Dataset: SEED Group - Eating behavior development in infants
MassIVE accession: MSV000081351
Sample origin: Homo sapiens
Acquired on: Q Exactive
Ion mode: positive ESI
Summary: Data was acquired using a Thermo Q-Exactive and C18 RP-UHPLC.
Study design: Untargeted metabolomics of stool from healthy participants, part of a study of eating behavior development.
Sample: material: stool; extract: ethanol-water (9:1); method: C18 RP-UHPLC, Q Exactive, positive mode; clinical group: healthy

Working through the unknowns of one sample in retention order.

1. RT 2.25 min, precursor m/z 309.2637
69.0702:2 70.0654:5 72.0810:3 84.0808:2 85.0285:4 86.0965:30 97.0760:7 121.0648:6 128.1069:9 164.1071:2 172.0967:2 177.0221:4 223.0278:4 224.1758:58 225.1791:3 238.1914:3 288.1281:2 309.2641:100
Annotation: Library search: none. No confident formula. Low-mass fragments fit 128.1069 C7H14NO+, 97.0760 C5H9N2+, 86.0965 C5H12N+, 85.0285 C4H5O2+, 70.0654 C4H8N+. Commonly read as 86.0965 (leucine or isoleucine immonium), though other structures fit.

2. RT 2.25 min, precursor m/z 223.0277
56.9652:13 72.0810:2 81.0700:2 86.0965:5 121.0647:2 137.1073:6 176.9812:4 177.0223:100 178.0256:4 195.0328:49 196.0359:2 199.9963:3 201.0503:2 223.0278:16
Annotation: Reads as calcium adduct ion (CaC9H11O4+).

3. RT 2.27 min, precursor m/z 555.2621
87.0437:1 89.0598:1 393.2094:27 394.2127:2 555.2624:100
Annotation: Ion C22H44NaO14+, likely [M+Na]+ of C22H44O14; structure open.
Ranked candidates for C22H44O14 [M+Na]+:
OCCOCCOCCOCCOCCOCCOCCOCCOC1OC(CO)C(O)C(O)C1O (in silico), p=18%
none of these, p=82%
Annotated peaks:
393.2094 C16H34NaO9+
555.2624 C22H44NaO14+ precursor

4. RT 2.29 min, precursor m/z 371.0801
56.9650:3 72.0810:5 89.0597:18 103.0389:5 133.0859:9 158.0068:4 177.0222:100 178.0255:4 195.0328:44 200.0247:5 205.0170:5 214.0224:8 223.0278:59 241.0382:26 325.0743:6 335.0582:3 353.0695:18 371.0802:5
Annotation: Reads as metal adduct ion. This scan alone may not settle the call.

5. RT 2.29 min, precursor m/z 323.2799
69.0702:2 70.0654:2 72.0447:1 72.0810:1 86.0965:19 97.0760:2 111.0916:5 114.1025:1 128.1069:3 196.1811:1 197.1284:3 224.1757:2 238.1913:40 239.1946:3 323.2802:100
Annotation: Best ion formula, uncertain: C18H35N4O+.
Annotated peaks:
70.0654 C4H8N+
86.0965 C5H12N+
97.0760 C5H9N2+
111.0916 C6H11N2+
128.1069 C7H14NO+
224.1757 C12H22N3O+
238.1913 C13H24N3O+
323.2802 C18H35N4O+ precursor

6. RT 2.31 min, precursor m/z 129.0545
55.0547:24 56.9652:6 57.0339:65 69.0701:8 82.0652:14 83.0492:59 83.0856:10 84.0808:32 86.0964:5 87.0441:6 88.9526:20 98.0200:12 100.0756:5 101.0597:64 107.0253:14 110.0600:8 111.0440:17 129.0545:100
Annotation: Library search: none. No confident formula. Precursor loses H2O to 111.0440, CO to 101.0597, CH2O2 to 83.0492, C2H2O3 to 55.0547. Low-mass fragments fit 111.0440 C6H7O2+, 101.0597 C5H9O2+, 87.0441 C4H7O2+, 83.0492 C5H7O+, 69.0701 C5H9+, 57.0339 C3H5O+, 55.0547 C4H7+.

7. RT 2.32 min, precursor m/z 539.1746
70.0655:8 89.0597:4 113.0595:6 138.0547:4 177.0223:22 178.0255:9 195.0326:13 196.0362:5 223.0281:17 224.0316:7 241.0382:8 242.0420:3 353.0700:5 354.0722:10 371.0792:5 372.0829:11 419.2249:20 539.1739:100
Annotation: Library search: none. No confident formula. Low-mass fragments fit 89.0597 C4H9O2+, 70.0655 C4H8N+. Commonly read as 89.0597 (polyethylene glycol unit), 70.0655 (proline immonium), though other structures fit.

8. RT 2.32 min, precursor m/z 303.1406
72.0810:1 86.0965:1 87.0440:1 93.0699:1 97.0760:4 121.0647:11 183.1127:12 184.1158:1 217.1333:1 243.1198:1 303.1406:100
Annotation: Ion formula C12H24NaO7+; adduct and structure open. This ion alone may not settle the call.

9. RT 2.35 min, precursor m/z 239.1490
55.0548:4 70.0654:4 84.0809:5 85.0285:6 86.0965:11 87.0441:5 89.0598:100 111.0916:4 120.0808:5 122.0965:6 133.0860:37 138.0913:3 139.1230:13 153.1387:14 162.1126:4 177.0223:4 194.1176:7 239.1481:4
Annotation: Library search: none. No confident formula. Low-mass fragments fit 153.1387 C9H17N2+, 139.1230 C8H15N2+, 122.0965 C8H12N+, 89.0598 C4H9O2+, 86.0965 C5H12N+. Commonly read as 89.0598 (polyethylene glycol unit), though other structures fit.

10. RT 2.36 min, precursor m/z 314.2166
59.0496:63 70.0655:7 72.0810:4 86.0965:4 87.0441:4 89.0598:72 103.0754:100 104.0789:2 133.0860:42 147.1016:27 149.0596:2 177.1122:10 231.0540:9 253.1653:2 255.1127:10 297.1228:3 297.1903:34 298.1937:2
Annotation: Likely hexaethylene glycol monomethyl ether, COCCOCCOCCOCCOCCOCCO (C13H28O7, [M+NH4]+).
Ranked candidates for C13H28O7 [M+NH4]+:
hexaethylene glycol monomethyl ether, COCCOCCOCCOCCOCCOCCO, p=78%
none of these, p=22%
Annotated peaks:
59.0496 C3H7O+
87.0441 C4H7O2+
89.0598 C4H9O2+
103.0754 C5H11O2+ (piece *CCOCCOC)
147.1016 C7H15O3+ (piece *CCOCCOCCOC)
297.1903 C13H29O7+

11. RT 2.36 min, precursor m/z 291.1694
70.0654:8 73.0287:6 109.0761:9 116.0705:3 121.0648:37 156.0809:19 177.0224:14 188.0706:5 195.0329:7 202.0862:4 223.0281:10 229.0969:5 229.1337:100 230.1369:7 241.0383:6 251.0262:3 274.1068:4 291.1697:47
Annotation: Best ion formula, uncertain: C16H23N2O3+. This scan alone may not settle the call.
Annotated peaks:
70.0654 C4H8N+
73.0287 C3H5O2+
109.0761 C6H9N2+
121.0648 C8H9O+
156.0809 C11H10N+
188.0706 C11H10NO2+
202.0862 C12H12NO2+
229.0969 C13H13N2O2+
229.1337 C14H17N2O+
291.1697 C16H23N2O3+ precursor

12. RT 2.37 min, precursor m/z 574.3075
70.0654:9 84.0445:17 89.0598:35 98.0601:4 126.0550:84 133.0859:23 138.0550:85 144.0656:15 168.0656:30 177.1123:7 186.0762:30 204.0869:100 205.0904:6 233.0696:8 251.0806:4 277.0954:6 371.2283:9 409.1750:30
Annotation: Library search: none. No confident formula. Low-mass fragments fit 168.0656 C8H10NO3+, 144.0656 C6H10NO3+, 138.0550 C7H8NO2+, 126.0550 C6H8NO2+, 89.0598 C4H9O2+, 84.0445 C4H6NO+, 70.0654 C4H8N+. Commonly read as 89.0598 (polyethylene glycol unit), 84.0445 (glutamate or glutamine fragment), though other structures fit.

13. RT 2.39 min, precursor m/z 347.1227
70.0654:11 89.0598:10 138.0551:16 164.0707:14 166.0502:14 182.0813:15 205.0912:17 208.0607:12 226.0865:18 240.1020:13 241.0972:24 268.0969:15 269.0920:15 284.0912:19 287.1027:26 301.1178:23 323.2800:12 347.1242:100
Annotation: Best ion formula, uncertain: C17H19N2O6+.
Annotated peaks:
70.0654 C4H8N+
89.0598 C4H9O2+
138.0551 C7H8NO2+
164.0707 C9H10NO2+
166.0502 C8H8NO3+
182.0813 C9H12NO3+
208.0607 C10H10NO4+
226.0865 C14H12NO2+
240.1020 C15H14NO2+
241.0972 C14H13N2O2+
268.0969 C16H14NO3+
269.0920 C15H13N2O3+
284.0912 C16H14NO4+
287.1027 C15H15N2O4+
301.1178 C16H17N2O4+
347.1242 C17H19N2O6+ precursor

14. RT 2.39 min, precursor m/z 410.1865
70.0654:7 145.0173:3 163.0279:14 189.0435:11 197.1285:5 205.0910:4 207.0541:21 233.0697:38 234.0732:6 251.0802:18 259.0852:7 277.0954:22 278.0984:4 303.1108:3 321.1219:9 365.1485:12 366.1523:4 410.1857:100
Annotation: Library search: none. No confident formula. Low-mass fragments fit 70.0654 C4H8N+. Commonly read as 70.0654 (proline immonium), though other structures fit.

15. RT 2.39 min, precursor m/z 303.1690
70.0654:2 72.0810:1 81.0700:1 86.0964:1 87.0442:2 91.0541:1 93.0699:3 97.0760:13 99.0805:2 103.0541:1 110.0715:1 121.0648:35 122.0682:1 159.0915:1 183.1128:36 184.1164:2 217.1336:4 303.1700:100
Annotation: Ion C17H23N2O3+, likely [M+H]+ of C17H22N2O3; structure open.
Annotated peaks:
70.0654 C4H8N+
87.0442 C4H7O2+
93.0699 C7H9+
97.0760 C5H9N2+
121.0648 C8H9O+
183.1128 C9H15N2O2+
217.1336 C13H17N2O+
303.1700 C17H23N2O3+ precursor

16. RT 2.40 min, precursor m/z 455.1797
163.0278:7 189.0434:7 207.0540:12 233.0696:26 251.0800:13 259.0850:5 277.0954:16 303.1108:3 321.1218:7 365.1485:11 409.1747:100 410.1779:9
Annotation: Reads as metal adduct ion.

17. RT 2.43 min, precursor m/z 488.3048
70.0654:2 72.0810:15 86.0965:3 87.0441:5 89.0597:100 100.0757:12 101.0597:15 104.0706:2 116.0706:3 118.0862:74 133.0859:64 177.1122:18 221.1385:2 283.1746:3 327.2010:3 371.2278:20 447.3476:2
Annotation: Best ion formula, uncertain: C22H42N5O7+. The call may need more than this one scan.
Annotated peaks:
72.0810 C4H10N+
87.0441 C4H7O2+
89.0597 C4H9O2+
100.0757 C5H10NO+
101.0597 C5H9O2+
118.0862 C5H12NO2+
177.1122 C8H17O4+
371.2278 C17H31N4O5+

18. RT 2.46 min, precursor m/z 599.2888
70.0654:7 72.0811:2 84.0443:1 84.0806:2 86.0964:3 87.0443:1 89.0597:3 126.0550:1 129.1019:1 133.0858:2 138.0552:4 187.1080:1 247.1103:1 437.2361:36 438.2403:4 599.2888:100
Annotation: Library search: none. No confident formula. Precursor loses C6H10O5 to 437.2361. Low-mass fragments fit 138.0552 C7H8NO2+, 89.0597 C4H9O2+, 86.0964 C5H12N+, 72.0811 C4H10N+, 70.0654 C4H8N+. Commonly read as 70.0654 (proline immonium), though other structures fit.

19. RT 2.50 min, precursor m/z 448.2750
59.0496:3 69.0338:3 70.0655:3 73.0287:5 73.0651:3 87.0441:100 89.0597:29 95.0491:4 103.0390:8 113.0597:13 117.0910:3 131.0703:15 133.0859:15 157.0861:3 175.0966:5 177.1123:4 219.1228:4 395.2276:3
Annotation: Best ion formula, uncertain: C18H42NO11+.
Annotated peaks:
73.0287 C3H5O2+
87.0441 C4H7O2+
89.0597 C4H9O2+
95.0491 C6H7O+
103.0390 C4H7O3+
113.0597 C6H9O2+
131.0703 C6H11O3+
175.0966 C8H15O4+
219.1228 C10H19O5+

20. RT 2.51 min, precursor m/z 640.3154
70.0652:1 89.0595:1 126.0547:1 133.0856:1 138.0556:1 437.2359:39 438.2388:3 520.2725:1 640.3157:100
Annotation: Ion C26H51NNaO15+, likely [M+Na]+ of C26H51NO15; structure open. This ion alone may not settle the call.
Annotated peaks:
437.2359 C18H38NaO10+
640.3157 C26H51NNaO15+ precursor

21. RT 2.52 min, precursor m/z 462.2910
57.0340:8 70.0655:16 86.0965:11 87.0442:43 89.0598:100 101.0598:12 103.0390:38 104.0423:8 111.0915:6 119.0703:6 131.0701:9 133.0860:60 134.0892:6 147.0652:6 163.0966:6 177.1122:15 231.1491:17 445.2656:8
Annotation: Tentatively OCCOCCOCCOCCOCCOCCOCCOCCOCCOCO or a related isomer (C19H40O11, [M+NH4]+).
Ranked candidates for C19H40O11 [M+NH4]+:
OCCOCCOCCOCCOCCOCCOCCOCCOCC(O)CO (in silico), p=8%
OCCOCCOCCOCCOCCOCCOCCOCCOCCOCO, p=3%
none of these, p=89%
Annotated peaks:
57.0340 C3H5O+
87.0442 C4H7O2+
89.0598 C4H9O2+
101.0598 C5H9O2+
103.0390 C4H7O3+
119.0703 C5H11O3+
131.0701 C6H11O3+
147.0652 C6H11O4+
163.0966 C7H15O4+
177.1122 C8H17O4+
445.2656 C19H41O11+

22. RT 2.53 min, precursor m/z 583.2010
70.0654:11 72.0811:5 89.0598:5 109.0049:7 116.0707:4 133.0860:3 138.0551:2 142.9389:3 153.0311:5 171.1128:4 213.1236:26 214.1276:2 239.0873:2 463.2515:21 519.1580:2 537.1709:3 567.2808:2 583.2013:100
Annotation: Best ion formula, uncertain: C23H36KN4O11+. This ion alone may not settle the call.
Annotated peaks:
70.0654 C4H8N+
72.0811 C4H10N+
89.0598 C4H9O2+
109.0049 C4H6KO+
116.0707 C5H10NO2+
138.0551 C7H8NO2+
153.0311 C6H10KO2+
171.1128 C8H15N2O2+
213.1236 C10H17N2O3+
239.0873 C7H15N2O7+
537.1709 C22H32KN3O10+•
583.2013 C23H36KN4O11+ precursor

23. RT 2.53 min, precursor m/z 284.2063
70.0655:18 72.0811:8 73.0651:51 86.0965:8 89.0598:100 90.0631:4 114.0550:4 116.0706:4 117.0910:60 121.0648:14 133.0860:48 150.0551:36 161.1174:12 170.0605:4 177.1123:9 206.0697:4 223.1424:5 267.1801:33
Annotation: [M+NH4]+ of C12H26O6; best candidate, uncertain: 3,6,9,12,15-Pentaoxaheptadecan-1-ol, CCOCCOCCOCCOCCOCCO.
Ranked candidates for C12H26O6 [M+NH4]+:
3,6,9,12,15-Pentaoxaheptadecan-1-ol, CCOCCOCCOCCOCCOCCO, p=59%
none of these, p=41%
Annotated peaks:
73.0651 C4H9O+
89.0598 C4H9O2+
117.0910 C6H13O2+
121.0648 C8H9O+
267.1801 C12H27O6+

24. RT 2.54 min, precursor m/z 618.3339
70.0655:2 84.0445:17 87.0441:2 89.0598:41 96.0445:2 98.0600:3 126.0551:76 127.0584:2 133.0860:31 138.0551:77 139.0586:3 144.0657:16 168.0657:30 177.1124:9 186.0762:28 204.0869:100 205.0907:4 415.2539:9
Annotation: Ion C26H52NO15+, likely [M+H]+ of C26H51NO15; structure open.
Ranked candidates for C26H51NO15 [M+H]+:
CC(=O)NC1C(OCCOCCOCCOCCOCCOCCOCCOCCOCCO)OC(CO)C(O)C1O (in silico), p=19%
none of these, p=81%
Annotated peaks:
84.0445 C4H6NO+
89.0598 C4H9O2+
126.0551 C6H8NO2+
138.0551 C7H8NO2+
144.0657 C6H10NO3+
168.0657 C8H10NO3+
177.1124 C8H17O4+
186.0762 C8H12NO4+
204.0869 C8H14NO5+
415.2539 C18H39O10+

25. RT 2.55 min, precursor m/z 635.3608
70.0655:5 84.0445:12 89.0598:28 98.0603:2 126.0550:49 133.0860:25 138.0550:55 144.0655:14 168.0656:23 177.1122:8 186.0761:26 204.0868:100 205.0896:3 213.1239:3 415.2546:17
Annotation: Ion C26H55N2O15+, likely [M+NH4]+ of C26H51NO15; structure open. Class: Organooxygen compounds.
Ranked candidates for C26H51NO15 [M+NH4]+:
CC(=O)NC1C(OCCOCCOCCOCCOCCOCCOCCOCCOCCO)OC(CO)C(O)C1O (in silico), p=17%
none of these, p=83%
Annotated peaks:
70.0655 C4H8N+
84.0445 C4H6NO+
89.0598 C4H9O2+
126.0550 C6H8NO2+
138.0550 C7H8NO2+
144.0655 C6H10NO3+
168.0656 C8H10NO3+
177.1122 C8H17O4+
186.0761 C8H12NO4+
204.0868 C8H14NO5+
415.2546 C18H39O10+
